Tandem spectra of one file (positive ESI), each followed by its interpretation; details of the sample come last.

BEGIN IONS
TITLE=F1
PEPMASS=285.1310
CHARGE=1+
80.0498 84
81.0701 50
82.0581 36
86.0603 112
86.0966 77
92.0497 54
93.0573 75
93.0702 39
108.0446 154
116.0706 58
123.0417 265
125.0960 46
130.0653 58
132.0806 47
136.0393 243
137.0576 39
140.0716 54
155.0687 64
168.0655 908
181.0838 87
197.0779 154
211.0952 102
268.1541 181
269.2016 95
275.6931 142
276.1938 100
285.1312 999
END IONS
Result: Best ion formula, uncertain: C12H22NaO6+. This scan alone may not settle the call. Much of the strong signal is not assigned to this ion. Eluted at 303 s.

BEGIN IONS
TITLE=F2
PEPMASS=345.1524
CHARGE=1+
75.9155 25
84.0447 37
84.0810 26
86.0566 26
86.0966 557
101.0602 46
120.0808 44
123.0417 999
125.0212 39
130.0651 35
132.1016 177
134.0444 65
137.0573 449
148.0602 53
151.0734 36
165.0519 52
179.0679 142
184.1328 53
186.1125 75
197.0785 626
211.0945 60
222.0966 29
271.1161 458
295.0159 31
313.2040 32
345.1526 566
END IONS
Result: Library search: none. Formula: undetermined. Low-mass fragments fit 132.1016 C6H14NO2+, 86.0966 C5H12N+. Often a marker: 86.0966 (leucine or isoleucine immonium); isomers are possible. Eluted at 305 s.

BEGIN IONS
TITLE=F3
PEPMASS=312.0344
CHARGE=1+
113.0586 48
124.0757 31 C7H10NO+
149.0839 91 C9H11NO+•
198.9754 244 C8H8BrO+
228.0022 566 C9H11BrNO+ loss of C3H4N2O
284.0409 16
312.0346 999 C12H15BrN3O2+ precursor
END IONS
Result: Ion C12H15BrN3O2+, likely [M+H]+ of C12H14BrN3O2; structure open. Eluted at 306 s.

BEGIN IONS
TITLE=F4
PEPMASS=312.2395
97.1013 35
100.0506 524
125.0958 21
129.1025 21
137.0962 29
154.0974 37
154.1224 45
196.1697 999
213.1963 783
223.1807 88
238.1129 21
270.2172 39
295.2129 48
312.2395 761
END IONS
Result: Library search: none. Formula candidates: C15H30N5O2+ 0.83. If right, neutral C15H29N5O2, [M+H]+. Assuming C15H30N5O2+: peaks explained: 295.2129 C15H27N4O2+, 223.1807 C13H23N2O+, 213.1963 C12H25N2O+, 196.1697 C12H22NO+, 154.1224 C9H16NO+, 100.0506 C3H6N3O+. Eluted at 310 s.

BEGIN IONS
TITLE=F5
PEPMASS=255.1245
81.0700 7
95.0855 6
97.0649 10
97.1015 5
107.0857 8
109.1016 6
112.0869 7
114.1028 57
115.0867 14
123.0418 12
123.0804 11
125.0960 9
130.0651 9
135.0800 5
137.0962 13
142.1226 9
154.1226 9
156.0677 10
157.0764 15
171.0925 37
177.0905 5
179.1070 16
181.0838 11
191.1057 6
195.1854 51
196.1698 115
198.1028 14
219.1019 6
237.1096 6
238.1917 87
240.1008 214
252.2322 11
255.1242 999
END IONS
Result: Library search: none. Formula: undetermined. Low-mass fragments fit 157.0764 C10H9N2+, 137.0962 C9H13O+, 123.0804 C8H11O+, 115.0867 C5H11N2O+, 114.1028 C5H12N3+. Eluted at 311 s.

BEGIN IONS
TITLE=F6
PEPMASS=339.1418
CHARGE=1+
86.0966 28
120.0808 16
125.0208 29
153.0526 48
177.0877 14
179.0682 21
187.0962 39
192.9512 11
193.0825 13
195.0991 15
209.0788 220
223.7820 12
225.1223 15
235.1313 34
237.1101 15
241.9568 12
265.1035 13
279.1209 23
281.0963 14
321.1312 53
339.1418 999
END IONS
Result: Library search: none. Formula: undetermined. Mass differences fit H2O to 321.1312, C2H4O2 to 279.1209. Low-mass fragments fit 120.0808 C8H10N+, 86.0966 C5H12N+. Eluted at 312 s.

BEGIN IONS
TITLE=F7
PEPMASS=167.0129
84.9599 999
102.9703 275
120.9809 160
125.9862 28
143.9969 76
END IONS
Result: Likely inorganic or metal-containing ion. Eluted at 314 s.

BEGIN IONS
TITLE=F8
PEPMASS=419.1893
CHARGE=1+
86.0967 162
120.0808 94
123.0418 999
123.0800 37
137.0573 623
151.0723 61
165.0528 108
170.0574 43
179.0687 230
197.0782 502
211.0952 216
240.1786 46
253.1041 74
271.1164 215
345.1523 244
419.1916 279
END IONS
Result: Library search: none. Formula: undetermined. Low-mass fragments fit 120.0808 C8H10N+, 86.0967 C5H12N+. Often a marker: 86.0967 (leucine or isoleucine immonium); isomers are possible. Eluted at 315 s.

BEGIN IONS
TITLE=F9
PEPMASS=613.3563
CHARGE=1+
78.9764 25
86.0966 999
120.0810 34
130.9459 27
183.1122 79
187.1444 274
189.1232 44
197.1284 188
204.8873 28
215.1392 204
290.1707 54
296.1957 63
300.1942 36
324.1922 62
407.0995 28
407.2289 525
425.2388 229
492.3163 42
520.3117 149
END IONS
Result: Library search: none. Formula: undetermined. Low-mass fragments fit 86.0966 C5H12N+. Often a marker: 86.0966 (leucine or isoleucine immonium); isomers are possible. Eluted at 315 s.

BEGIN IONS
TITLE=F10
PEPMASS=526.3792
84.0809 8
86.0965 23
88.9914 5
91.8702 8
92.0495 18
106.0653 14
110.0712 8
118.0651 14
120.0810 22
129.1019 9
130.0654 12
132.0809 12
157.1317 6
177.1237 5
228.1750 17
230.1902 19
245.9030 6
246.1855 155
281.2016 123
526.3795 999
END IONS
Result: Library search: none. Formula candidates: C35H48N3O+ 0.22. Low-mass fragments fit 132.0809 C9H10N+, 130.0654 C9H8N+, 129.1019 C6H13N2O+, 120.0810 C8H10N+, 118.0651 C8H8N+, 110.0712 C5H8N3+, 106.0653 C7H8N+, 92.0495 C6H6N+, 86.0965 C5H12N+, 84.0809 C5H10N+. Eluted at 318 s.

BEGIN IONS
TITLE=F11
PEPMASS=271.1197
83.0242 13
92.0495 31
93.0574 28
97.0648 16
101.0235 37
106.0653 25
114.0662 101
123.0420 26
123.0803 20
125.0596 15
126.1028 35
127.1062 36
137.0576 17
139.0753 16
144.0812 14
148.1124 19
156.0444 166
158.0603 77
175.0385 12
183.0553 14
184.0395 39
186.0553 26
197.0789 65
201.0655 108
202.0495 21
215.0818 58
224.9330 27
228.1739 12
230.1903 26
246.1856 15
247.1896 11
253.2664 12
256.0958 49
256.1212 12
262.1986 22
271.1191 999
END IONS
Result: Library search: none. Formula candidates: C14H15N4O2+ 0.14. Low-mass fragments fit 148.1124 C10H14N+, 144.0812 C10H10N+, 125.0596 C7H9O2+, 123.0803 C8H11O+, 106.0653 C7H8N+, 101.0235 C4H5O3+, 97.0648 C6H9O+, 92.0495 C6H6N+, 83.0242 C3H3N2O+. Eluted at 321 s.

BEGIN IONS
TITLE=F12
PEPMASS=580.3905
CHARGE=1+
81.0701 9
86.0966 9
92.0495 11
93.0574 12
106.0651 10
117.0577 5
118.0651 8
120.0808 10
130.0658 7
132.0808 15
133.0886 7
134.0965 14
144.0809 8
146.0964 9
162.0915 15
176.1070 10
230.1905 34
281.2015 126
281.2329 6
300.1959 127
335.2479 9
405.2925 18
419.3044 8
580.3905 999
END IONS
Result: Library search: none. Formula: undetermined. Low-mass fragments fit 146.0964 C10H12N+, 144.0809 C10H10N+, 134.0965 C9H12N+, 132.0808 C9H10N+, 120.0808 C8H10N+, 118.0651 C8H8N+, 106.0651 C7H8N+, 92.0495 C6H6N+, 86.0966 C5H12N+, 81.0701 C6H9+. Eluted at 322 s.

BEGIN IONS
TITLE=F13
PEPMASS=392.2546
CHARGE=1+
84.0809 22
86.0966 999 C5H12N+
97.0648 37
113.0599 22
120.0808 155 C8H10N+
123.0800 46 C8H11O+
128.0703 25
149.0234 174 C8H5O3+
150.0272 98
166.0859 21
167.0349 27
169.0845 28
199.1806 549 C11H23N2O+
218.1199 24
227.1754 174 C12H23N2O2+
233.1643 70 C14H21N2O+
264.8678 53
304.2254 26
END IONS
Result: [M+H]+ of C21H33N3O4; a weak lead is Leu-Leu-Phe, CC(C)CC(N)C(=O)NC(CC(C)C)C(=O)NC(Cc1ccccc1)C(=O)O or something close to it. Likely class: Polypeptides. Eluted at 326 s.
Candidates for C21H33N3O4 [M+H]+, with the chance of each: Leu-Leu-Phe, CC(C)CC(N)C(=O)NC(CC(C)C)C(=O)NC(Cc1ccccc1)C(=O)O: 0.21 | Ile-Leu-Phe, CCC(C)C(N)C(=O)NC(CC(C)C)C(=O)NC(Cc1ccccc1)C(=O)O: 0.05 | Leu-Ile-Phe, CCC(C)C(NC(=O)C(N)CC(C)C)C(=O)NC(Cc1ccccc1)C(=O)O: 0.05 | Ile-Ile-Phe, CCC(C)C(N)C(=O)NC(C(=O)NC(Cc1ccccc1)C(=O)O)C(C)CC: 0.04 | other: 0.65

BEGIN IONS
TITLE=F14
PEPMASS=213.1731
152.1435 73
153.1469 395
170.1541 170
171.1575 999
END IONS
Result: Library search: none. Formula: undetermined. Low-mass fragments fit 170.1541 C10H20NO+, 152.1435 C10H18N+. Eluted at 329 s.

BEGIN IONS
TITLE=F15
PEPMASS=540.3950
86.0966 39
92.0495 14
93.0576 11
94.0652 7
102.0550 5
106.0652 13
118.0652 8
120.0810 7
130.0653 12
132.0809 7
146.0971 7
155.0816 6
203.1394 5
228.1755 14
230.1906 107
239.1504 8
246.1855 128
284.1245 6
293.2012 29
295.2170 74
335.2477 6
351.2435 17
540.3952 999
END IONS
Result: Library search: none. Formula candidates: C36H50N3O+ 0.11. Low-mass fragments fit 132.0809 C9H10N+, 130.0653 C9H8N+, 120.0810 C8H10N+, 118.0652 C8H8N+, 106.0652 C7H8N+, 94.0652 C6H8N+, 92.0495 C6H6N+, 86.0966 C5H12N+. Often a marker: 86.0966 (leucine or isoleucine immonium); isomers are possible. Eluted at 331 s.

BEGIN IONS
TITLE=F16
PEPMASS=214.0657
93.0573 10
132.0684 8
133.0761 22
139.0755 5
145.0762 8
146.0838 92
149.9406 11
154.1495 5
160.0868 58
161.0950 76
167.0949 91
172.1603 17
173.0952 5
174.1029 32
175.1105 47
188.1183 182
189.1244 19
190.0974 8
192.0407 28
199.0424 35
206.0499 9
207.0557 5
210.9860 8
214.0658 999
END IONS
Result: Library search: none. Formula: undetermined. Low-mass fragments fit 133.0761 C8H9N2+. Eluted at 332 s.

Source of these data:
Source given for the study: Coral
MS platform: Q Exactive
Study design: Non-targeted metabolomics of coral fractions separated into mitochondria and algal symbiont organelle preparations. Samples include whole coral, mitochondrial and symbiont fractions, some at several time points (T1, T2, T4, T16).
Data set: Coral Organelles
Accession: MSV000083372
